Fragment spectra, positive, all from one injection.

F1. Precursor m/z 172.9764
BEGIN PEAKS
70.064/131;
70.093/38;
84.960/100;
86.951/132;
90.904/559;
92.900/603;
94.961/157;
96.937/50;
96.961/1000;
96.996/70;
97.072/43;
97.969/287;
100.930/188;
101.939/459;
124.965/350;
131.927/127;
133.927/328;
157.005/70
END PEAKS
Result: Reads as inorganic or metal-containing ion. Elutes at 7.7 min.

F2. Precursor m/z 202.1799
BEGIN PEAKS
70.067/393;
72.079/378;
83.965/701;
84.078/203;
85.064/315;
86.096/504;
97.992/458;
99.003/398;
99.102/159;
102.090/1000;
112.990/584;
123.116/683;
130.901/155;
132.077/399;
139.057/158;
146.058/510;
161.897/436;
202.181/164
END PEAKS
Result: C11H24NO2+; most likely C11H23NO2 as [M+H]+. No structure assigned. Some main peaks are unassigned, so the spectrum may be mixed. Elutes at 7.8 min.

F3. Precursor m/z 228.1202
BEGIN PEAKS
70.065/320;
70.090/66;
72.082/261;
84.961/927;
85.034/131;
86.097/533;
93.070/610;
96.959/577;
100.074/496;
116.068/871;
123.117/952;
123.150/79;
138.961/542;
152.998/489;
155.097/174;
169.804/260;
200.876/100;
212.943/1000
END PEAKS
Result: No formula scored well. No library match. Elutes at 7.8 min.

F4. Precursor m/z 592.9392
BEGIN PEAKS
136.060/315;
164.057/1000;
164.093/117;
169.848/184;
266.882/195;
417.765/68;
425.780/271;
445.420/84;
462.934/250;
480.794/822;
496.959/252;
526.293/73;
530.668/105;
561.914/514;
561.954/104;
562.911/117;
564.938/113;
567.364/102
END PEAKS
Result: Reads as inorganic or metal-containing ion. Elutes at 7.8 min.

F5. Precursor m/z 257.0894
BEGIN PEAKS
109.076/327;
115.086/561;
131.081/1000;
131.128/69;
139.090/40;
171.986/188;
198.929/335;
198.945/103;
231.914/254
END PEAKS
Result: Tentative composition C12H14N2NaO3+. Elutes at 7.8 min.
Peak formulas, by exact mass: m/z 131.081 C5H11N2O2+ | m/z 115.086 C5H11N2O+ | m/z 109.076 C6H9N2+

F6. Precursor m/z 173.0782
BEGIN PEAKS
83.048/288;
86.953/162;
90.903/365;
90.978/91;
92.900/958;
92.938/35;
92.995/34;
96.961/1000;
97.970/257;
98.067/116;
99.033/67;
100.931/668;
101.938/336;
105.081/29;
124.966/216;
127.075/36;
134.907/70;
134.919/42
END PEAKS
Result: Reads as inorganic or metal-containing ion. A better scan would help confirm this. Elutes at 7.9 min.

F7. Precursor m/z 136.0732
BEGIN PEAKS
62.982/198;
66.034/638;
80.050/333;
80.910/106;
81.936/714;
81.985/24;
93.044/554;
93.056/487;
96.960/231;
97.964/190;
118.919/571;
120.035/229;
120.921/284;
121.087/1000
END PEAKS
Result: Ion formula C6H11NNaO+; adduct and structure open. This ion alone may not settle the call. Some main peaks are unassigned, so the spectrum may be mixed. Elutes at 7.9 min.

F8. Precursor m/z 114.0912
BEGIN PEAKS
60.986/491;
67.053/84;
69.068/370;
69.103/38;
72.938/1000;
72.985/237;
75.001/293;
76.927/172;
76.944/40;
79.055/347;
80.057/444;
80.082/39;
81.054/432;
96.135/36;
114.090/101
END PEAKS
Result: Ion formula C6H12NO+; adduct and structure open. Some main peaks are unassigned, so the spectrum may be mixed. Elutes at 7.9 min.

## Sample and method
Species: Homo sapiens
MS platform: 6540 Q-TOF LC/MS
Run details: material: MAIT cells (CD161+ TCR Va7.2+), intracellular extract; treatment: unstimulated control; time: 16 h
Data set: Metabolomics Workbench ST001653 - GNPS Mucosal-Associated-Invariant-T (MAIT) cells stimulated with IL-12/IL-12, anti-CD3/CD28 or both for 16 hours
